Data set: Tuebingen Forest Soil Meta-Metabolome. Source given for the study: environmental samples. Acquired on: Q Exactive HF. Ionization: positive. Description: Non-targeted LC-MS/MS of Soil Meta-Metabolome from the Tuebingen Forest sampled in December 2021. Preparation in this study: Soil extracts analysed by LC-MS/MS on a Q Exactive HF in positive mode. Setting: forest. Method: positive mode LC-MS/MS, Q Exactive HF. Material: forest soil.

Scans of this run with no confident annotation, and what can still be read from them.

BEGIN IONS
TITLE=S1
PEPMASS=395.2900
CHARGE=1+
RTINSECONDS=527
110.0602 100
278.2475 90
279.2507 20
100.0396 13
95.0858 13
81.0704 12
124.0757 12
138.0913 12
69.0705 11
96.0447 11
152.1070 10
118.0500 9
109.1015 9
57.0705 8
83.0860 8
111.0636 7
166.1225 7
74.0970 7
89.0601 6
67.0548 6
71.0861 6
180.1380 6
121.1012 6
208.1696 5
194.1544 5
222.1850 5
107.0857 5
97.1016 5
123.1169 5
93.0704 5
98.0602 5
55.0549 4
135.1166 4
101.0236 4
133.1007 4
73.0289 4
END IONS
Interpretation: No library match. Ranked ion formulas (unconfirmed): C22H39N2O4+ (score 0.60, explains 76%). The first would be C22H38N2O4 as [M+H]+. Under C22H39N2O4+: fragment formulas: 278.2475 C18H32NO+, 222.1850 C14H24NO+, 208.1696 C13H22NO+, 194.1544 C12H20NO+, 180.1380 C11H18NO+, 166.1225 C10H16NO+, 152.1070 C9H14NO+, 138.0913 C8H12NO+, 124.0757 C7H10NO+, 118.0500 C4H8NO3+, 110.0602 C6H8NO+, 109.1015 C8H13+, 107.0857 C8H11+, 100.0396 C4H6NO2+, 98.0602 C5H8NO+, 97.1016 C7H13+, 96.0447 C5H6NO+, 95.0858 C7H11+, 93.0704 C7H9+, 83.0860 C6H11+, 81.0704 C6H9+, 74.0970 C4H12N+, 71.0861 C5H11+, 69.0705 C5H9+, 67.0548 C5H7+, 57.0705 C4H9+, 55.0549 C4H7+.

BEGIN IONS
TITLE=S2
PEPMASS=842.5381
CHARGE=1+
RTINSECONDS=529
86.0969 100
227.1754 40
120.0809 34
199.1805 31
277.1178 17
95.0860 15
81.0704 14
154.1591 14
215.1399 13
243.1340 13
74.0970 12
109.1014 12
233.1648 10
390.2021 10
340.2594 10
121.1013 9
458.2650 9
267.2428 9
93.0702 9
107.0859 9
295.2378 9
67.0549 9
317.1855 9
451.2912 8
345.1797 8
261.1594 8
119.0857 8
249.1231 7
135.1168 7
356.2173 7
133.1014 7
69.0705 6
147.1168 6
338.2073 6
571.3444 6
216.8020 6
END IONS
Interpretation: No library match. No confident formula. Low-mass fragments fit 154.1591 C10H20N+, 120.0809 C8H10N+, 119.0857 C9H11+, 109.1014 C8H13+, 107.0859 C8H11+, 95.0860 C7H11+, 93.0702 C7H9+, 86.0969 C5H12N+, 81.0704 C6H9+. Commonly read as 120.0809 (phenylalanine immonium), 86.0969 (leucine or isoleucine immonium), though other structures fit.

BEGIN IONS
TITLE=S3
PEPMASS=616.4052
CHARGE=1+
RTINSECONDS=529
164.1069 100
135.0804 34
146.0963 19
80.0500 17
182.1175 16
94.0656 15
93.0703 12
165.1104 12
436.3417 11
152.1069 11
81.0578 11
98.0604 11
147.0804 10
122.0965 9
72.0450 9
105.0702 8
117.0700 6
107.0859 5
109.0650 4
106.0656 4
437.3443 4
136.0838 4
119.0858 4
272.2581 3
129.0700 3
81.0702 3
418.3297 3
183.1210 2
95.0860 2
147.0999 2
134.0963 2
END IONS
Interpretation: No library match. Ranked ion formulas (unconfirmed): C32H58NO10+ (score 0.69, explains 91%). Under C32H58NO10+: fragments: 436.3417 C26H46NO4+, 182.1175 C10H16NO2+, 164.1069 C10H14NO+, 152.1069 C9H14NO+, 147.0804 C10H11O+, 135.0804 C9H11O+, 117.0700 C9H9+, 109.0650 C7H9O+, 107.0859 C8H11+, 105.0702 C8H9+, 93.0703 C7H9+. Neutral losses: C6H12O6 to 436.3417.

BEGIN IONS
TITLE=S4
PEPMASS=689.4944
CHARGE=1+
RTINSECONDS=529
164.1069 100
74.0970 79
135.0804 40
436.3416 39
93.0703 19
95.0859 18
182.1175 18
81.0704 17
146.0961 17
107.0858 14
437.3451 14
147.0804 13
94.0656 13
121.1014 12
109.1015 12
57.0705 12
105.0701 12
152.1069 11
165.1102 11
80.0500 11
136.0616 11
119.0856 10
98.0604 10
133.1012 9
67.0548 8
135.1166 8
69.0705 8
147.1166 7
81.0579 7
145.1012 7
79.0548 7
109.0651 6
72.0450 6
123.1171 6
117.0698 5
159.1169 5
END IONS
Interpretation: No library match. Ranked ion formulas (unconfirmed): C36H69N2O10+ (score 0.21, explains 88%). Low-mass fragments fit 164.1069 C10H14NO+, 152.1069 C9H14NO+, 146.0961 C10H12N+, 136.0616 C5H6N5+, 135.0804 C9H11O+, 119.0856 C9H11+, 117.0698 C9H9+, 109.1015 C8H13+, 109.0651 C7H9O+, 107.0858 C8H11+, 105.0701 C8H9+, 98.0604 C5H8NO+, 95.0859 C7H11+, 94.0656 C6H8N+, 93.0703 C7H9+, 81.0704 C6H9+, 80.0500 C5H6N+, 74.0970 C4H12N+.

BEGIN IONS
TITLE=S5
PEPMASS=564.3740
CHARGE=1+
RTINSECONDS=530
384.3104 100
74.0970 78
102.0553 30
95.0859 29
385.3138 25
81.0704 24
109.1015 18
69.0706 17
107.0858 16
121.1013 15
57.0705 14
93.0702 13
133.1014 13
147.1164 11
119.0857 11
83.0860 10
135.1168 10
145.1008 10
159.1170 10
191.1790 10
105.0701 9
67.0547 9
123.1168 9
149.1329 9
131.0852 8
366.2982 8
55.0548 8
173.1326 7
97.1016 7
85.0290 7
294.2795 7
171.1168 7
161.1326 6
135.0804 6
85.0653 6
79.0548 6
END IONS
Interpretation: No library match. Ranked ion formulas (unconfirmed): C28H54NO10+ (score 0.61, explains 75%). Under C28H54NO10+: main product ions: 384.3104 C22H42NO4+, 294.2795 C19H36NO+, 191.1790 C14H23+, 173.1326 C13H17+, 171.1168 C13H15+, 161.1326 C12H17+, 149.1329 C11H17+, 135.0804 C9H11O+, 119.0857 C9H11+, 109.1015 C8H13+, 107.0858 C8H11+, 105.0701 C8H9+, 97.1016 C7H13+, 95.0859 C7H11+, 93.0702 C7H9+, 85.0653 C5H9O+, 85.0290 C4H5O2+, 83.0860 C6H11+, 81.0704 C6H9+, 79.0548 C6H7+, 69.0706 C5H9+, 67.0547 C5H7+, 57.0705 C4H9+, 55.0548 C4H7+. Neutral losses: C6H12O6 to 384.3104.

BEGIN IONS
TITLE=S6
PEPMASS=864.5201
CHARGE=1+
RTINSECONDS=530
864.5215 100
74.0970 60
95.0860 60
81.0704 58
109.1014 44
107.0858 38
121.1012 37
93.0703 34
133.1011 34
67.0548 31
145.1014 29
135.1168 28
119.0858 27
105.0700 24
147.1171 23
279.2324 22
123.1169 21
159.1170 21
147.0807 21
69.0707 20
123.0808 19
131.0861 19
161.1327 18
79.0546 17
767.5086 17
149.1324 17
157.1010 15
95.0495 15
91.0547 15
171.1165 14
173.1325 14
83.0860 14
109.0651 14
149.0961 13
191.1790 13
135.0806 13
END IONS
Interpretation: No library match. No confident formula. Low-mass fragments fit 173.1325 C13H17+, 171.1165 C13H15+, 161.1327 C12H17+, 157.1010 C12H13+, 149.1324 C11H17+, 149.0961 C10H13O+, 135.0806 C9H11O+, 123.0808 C8H11O+, 119.0858 C9H11+, 109.1014 C8H13+, 109.0651 C7H9O+, 107.0858 C8H11+, 105.0700 C8H9+, 95.0860 C7H11+, 95.0495 C6H7O+, 93.0703 C7H9+, 91.0547 C7H7+, 83.0860 C6H11+, 81.0704 C6H9+, 79.0546 C6H7+. Commonly read as 91.0547 (benzyl or tropylium), though other structures fit.

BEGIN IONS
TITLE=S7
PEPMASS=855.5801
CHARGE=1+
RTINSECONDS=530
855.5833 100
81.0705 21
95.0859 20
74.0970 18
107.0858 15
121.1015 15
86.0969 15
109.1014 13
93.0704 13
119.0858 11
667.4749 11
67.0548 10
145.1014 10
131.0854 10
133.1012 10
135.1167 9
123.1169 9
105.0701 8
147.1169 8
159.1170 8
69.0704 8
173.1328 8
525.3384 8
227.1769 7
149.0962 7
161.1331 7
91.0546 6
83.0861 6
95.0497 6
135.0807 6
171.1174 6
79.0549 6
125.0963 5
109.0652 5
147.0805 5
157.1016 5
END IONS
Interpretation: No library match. No confident formula. Low-mass fragments fit 173.1328 C13H17+, 171.1174 C13H15+, 161.1331 C12H17+, 157.1016 C12H13+, 149.0962 C10H13O+, 135.0807 C9H11O+, 125.0963 C8H13O+, 119.0858 C9H11+, 109.1014 C8H13+, 109.0652 C7H9O+, 107.0858 C8H11+, 105.0701 C8H9+, 95.0859 C7H11+, 95.0497 C6H7O+, 93.0704 C7H9+, 91.0546 C7H7+, 86.0969 C5H12N+, 83.0861 C6H11+, 69.0704 C5H9+. Commonly read as 91.0546 (benzyl or tropylium), 86.0969 (leucine or isoleucine immonium), though other structures fit.

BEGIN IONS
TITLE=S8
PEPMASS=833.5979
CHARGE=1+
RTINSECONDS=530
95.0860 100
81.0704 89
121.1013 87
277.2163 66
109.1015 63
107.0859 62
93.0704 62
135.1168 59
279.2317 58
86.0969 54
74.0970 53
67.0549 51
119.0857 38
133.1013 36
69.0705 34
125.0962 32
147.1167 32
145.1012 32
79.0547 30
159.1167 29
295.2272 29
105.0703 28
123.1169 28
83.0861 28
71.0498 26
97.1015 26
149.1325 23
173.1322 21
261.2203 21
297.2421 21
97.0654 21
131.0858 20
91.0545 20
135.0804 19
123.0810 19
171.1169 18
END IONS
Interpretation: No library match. No confident formula. Low-mass fragments fit 173.1322 C13H17+, 171.1169 C13H15+, 149.1325 C11H17+, 135.0804 C9H11O+, 125.0962 C8H13O+, 123.0810 C8H11O+, 119.0857 C9H11+, 109.1015 C8H13+, 107.0859 C8H11+, 105.0703 C8H9+, 97.1015 C7H13+, 95.0860 C7H11+, 93.0704 C7H9+, 91.0545 C7H7+, 86.0969 C5H12N+, 83.0861 C6H11+, 81.0704 C6H9+, 79.0547 C6H7+. Commonly read as 91.0545 (benzyl or tropylium), 86.0969 (leucine or isoleucine immonium), though other structures fit.

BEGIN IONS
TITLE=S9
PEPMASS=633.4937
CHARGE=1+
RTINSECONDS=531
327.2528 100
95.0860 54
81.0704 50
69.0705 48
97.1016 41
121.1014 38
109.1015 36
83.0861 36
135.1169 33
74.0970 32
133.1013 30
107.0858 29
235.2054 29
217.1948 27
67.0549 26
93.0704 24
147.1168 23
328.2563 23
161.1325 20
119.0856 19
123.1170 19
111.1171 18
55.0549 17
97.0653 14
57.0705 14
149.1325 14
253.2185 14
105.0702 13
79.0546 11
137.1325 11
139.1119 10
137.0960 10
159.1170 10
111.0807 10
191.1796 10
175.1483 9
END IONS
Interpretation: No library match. No confident formula. Low-mass fragments fit 161.1325 C12H17+, 149.1325 C11H17+, 139.1119 C9H15O+, 137.1325 C10H17+, 137.0960 C9H13O+, 119.0856 C9H11+, 111.1171 C8H15+, 111.0807 C7H11O+, 109.1015 C8H13+, 107.0858 C8H11+, 105.0702 C8H9+, 97.1016 C7H13+, 97.0653 C6H9O+, 95.0860 C7H11+, 93.0704 C7H9+, 83.0861 C6H11+, 79.0546 C6H7+.

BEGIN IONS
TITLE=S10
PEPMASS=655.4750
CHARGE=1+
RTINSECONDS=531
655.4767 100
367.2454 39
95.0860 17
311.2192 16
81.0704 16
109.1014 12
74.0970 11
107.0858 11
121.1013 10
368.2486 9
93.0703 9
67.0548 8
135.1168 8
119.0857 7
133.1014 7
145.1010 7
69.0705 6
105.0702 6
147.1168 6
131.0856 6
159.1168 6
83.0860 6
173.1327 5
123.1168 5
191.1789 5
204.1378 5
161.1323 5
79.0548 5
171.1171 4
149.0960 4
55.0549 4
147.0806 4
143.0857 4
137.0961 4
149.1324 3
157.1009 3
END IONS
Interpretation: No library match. No confident formula. Low-mass fragments fit 173.1327 C13H17+, 171.1171 C13H15+, 161.1323 C12H17+, 157.1009 C12H13+, 149.1324 C11H17+, 149.0960 C10H13O+, 143.0857 C11H11+, 137.0961 C9H13O+, 119.0857 C9H11+, 109.1014 C8H13+, 107.0858 C8H11+, 105.0702 C8H9+, 95.0860 C7H11+, 93.0703 C7H9+, 83.0860 C6H11+.

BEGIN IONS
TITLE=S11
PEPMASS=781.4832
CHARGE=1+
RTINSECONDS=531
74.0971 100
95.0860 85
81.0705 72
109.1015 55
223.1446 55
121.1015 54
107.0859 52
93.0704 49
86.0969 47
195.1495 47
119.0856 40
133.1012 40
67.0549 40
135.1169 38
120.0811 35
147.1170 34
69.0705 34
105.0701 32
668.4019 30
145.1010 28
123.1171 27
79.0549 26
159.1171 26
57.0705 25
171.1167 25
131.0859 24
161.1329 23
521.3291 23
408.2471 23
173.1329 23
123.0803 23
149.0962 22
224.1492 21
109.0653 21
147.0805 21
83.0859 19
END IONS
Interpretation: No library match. No confident formula. Low-mass fragments fit 173.1329 C13H17+, 171.1167 C13H15+, 161.1329 C12H17+, 149.0962 C10H13O+, 123.0803 C8H11O+, 120.0811 C8H10N+, 119.0856 C9H11+, 109.1015 C8H13+, 109.0653 C7H9O+, 107.0859 C8H11+, 105.0701 C8H9+, 95.0860 C7H11+, 93.0704 C7H9+, 86.0969 C5H12N+, 83.0859 C6H11+. Commonly read as 120.0811 (phenylalanine immonium), 86.0969 (leucine or isoleucine immonium), though other structures fit.

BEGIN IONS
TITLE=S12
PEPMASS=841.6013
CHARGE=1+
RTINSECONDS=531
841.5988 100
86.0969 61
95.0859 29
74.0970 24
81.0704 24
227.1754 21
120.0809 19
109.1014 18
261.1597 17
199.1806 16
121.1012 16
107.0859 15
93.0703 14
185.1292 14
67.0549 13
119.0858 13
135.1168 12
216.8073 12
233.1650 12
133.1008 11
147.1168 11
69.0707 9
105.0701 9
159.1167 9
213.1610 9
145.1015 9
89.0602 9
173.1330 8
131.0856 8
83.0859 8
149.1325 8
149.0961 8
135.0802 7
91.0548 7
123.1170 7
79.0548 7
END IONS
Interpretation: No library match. No confident formula. Low-mass fragments fit 173.1330 C13H17+, 149.1325 C11H17+, 149.0961 C10H13O+, 135.0802 C9H11O+, 120.0809 C8H10N+, 119.0858 C9H11+, 109.1014 C8H13+, 107.0859 C8H11+, 105.0701 C8H9+, 95.0859 C7H11+, 93.0703 C7H9+, 89.0602 C4H9O2+, 86.0969 C5H12N+, 83.0859 C6H11+, 81.0704 C6H9+. Commonly read as 120.0809 (phenylalanine immonium), 86.0969 (leucine or isoleucine immonium), though other structures fit.

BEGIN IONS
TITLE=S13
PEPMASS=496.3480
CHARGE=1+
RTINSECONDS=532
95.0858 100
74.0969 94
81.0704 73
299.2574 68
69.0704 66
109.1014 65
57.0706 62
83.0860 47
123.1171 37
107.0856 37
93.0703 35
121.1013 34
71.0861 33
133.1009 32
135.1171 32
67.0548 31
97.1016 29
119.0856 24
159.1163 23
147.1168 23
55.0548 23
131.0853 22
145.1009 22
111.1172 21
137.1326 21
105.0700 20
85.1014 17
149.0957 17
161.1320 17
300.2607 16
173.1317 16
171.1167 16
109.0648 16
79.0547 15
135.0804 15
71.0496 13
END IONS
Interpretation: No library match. Ranked ion formulas (unconfirmed): C24H50NO9+ (score 0.51, explains 74%). Under C24H50NO9+: fragment formulas: 299.2574 C18H35O3+, 173.1317 C13H17+, 171.1167 C13H15+, 161.1320 C12H17+, 149.0957 C10H13O+, 137.1326 C10H17+, 135.0804 C9H11O+, 119.0856 C9H11+, 111.1172 C8H15+, 109.1014 C8H13+, 109.0648 C7H9O+, 107.0856 C8H11+, 105.0700 C8H9+, 97.1016 C7H13+, 95.0858 C7H11+, 93.0703 C7H9+, 85.1014 C6H13+, 83.0860 C6H11+, 81.0704 C6H9+, 79.0547 C6H7+, 71.0861 C5H11+, 71.0496 C4H7O+, 69.0704 C5H9+, 67.0548 C5H7+, 57.0706 C4H9+, 55.0548 C4H7+.

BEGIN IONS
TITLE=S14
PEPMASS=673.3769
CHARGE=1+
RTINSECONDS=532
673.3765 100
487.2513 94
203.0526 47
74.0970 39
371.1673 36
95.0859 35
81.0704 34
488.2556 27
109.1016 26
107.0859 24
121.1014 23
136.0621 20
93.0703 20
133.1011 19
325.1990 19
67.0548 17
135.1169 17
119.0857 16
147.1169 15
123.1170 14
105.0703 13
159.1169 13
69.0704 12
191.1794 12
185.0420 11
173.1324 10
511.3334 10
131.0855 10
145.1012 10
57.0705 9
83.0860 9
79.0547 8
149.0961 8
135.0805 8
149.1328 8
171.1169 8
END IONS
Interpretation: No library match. No confident formula. Low-mass fragments fit 173.1324 C13H17+, 171.1169 C13H15+, 149.1328 C11H17+, 149.0961 C10H13O+, 136.0621 C5H6N5+, 135.0805 C9H11O+, 119.0857 C9H11+, 109.1016 C8H13+, 107.0859 C8H11+, 105.0703 C8H9+, 95.0859 C7H11+, 93.0703 C7H9+, 83.0860 C6H11+, 79.0547 C6H7+, 69.0704 C5H9+. Commonly read as 136.0621 (protonated adenine), though other structures fit.

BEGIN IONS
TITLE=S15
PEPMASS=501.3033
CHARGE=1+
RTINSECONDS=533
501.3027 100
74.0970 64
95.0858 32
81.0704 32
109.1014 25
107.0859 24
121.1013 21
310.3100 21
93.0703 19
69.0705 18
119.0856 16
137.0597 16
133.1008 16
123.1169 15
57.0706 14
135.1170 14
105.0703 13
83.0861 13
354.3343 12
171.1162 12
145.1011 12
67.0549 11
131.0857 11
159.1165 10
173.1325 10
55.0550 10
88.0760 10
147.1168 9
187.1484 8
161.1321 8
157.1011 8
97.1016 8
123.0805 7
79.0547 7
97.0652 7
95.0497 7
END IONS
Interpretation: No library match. No confident formula. Low-mass fragments fit 173.1325 C13H17+, 157.1011 C12H13+, 137.0597 C8H9O2+, 123.0805 C8H11O+, 119.0856 C9H11+, 109.1014 C8H13+, 107.0859 C8H11+, 105.0703 C8H9+, 97.1016 C7H13+, 97.0652 C6H9O+, 95.0858 C7H11+, 93.0703 C7H9+, 88.0760 C4H10NO+, 83.0861 C6H11+, 81.0704 C6H9+, 79.0547 C6H7+.

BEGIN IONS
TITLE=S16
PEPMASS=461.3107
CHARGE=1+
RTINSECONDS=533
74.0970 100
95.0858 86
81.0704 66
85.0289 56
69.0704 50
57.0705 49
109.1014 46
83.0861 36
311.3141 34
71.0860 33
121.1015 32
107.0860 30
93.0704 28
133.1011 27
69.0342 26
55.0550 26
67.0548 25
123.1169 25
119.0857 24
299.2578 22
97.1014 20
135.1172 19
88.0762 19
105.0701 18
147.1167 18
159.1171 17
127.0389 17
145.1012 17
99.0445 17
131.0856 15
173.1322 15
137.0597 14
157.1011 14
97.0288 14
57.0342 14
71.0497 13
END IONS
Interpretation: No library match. No confident formula. Neutral losses: C6H10O5 to 299.2578. Low-mass fragments fit 173.1322 C13H17+, 157.1011 C12H13+, 127.0389 C6H7O3+, 119.0857 C9H11+, 109.1014 C8H13+, 107.0860 C8H11+, 105.0701 C8H9+, 99.0445 C5H7O2+, 97.1014 C7H13+, 97.0288 C5H5O2+, 95.0858 C7H11+, 93.0704 C7H9+, 88.0762 C4H10NO+, 85.0289 C4H5O2+, 83.0861 C6H11+, 81.0704 C6H9+, 71.0860 C5H11+, 71.0497 C4H7O+.
